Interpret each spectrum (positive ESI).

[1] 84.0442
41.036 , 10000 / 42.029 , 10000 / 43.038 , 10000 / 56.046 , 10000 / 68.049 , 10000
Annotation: The ion is C4H6NO+. May be an in-source fragment. Retention 0.8 min.

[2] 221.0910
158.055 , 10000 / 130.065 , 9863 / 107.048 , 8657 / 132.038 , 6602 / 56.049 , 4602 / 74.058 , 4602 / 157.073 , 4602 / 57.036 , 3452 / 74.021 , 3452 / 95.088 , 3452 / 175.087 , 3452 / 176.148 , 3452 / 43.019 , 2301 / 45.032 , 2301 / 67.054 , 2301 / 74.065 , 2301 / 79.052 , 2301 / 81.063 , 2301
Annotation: Mass differences fit CH2O2 to 175.087. Ion formula probably C11H13N2O3+. Much of the strong signal is not assigned to this ion. Retention 0.8 min.

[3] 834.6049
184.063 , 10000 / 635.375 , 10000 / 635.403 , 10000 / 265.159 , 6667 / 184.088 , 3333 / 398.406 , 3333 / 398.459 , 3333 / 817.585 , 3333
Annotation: Ion formula probably C48H85NO8P+. A better scan would help confirm this. Retention 0.8 min.

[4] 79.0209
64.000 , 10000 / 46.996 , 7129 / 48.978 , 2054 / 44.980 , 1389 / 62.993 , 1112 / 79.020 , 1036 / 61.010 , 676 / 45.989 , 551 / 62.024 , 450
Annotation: Mass differences fit CH4O to 46.996. Ion formula probably C2H7OS+. This spectrum alone may not be enough to confirm it. Much of the strong signal is not assigned to this ion. Retention 0.8 min.

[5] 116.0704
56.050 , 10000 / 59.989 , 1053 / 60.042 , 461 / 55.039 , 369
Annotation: Mass differences fit C2H4O2 to 56.050. C5H10NO2+; most likely C5H9NO2 as [M+H]+. No structure assigned. Retention 0.8 min.

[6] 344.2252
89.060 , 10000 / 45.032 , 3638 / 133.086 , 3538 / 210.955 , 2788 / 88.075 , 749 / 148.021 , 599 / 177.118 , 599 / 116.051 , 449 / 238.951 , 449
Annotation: [M+NH4]+ of C14H30O8: heptaethylene glycol, OCCOCCOCCOCCOCCOCCOCCO. Class: Organooxygen compounds. A better scan would help confirm this. Retention 0.8 min.
Chance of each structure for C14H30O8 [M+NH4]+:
91% heptaethylene glycol, OCCOCCOCCOCCOCCOCCOCCO
9% other

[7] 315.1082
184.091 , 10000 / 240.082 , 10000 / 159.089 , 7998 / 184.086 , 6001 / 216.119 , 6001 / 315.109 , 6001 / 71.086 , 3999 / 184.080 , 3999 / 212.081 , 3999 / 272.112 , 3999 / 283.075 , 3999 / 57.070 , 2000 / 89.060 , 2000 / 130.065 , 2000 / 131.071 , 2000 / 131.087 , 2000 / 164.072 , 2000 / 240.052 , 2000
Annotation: By mass alone: 130.065 C9H8N+, 89.060 C4H9O2+, 71.086 C5H11+, 57.070 C4H9+. Commonly read as 130.065 (indole methylene), 89.060 (polyethylene glycol unit), though other structures fit. Retention 0.8 min.

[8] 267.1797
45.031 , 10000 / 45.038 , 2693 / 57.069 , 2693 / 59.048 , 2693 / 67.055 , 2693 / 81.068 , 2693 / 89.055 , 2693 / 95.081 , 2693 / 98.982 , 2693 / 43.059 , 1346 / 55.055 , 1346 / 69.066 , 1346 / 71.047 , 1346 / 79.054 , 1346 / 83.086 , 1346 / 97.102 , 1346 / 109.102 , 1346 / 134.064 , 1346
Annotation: Ion formula probably C12H27O6+. This spectrum alone may not be enough to confirm it. Much of the strong signal is not assigned to this ion. Retention 0.8 min.

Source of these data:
Organism: Homo sapiens
Mass spectrometer: ABI Sciex 6600 TripleTOF
Strain: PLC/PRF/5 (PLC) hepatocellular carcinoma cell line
Material: Cultured cells
Genotype: wild type
Sample: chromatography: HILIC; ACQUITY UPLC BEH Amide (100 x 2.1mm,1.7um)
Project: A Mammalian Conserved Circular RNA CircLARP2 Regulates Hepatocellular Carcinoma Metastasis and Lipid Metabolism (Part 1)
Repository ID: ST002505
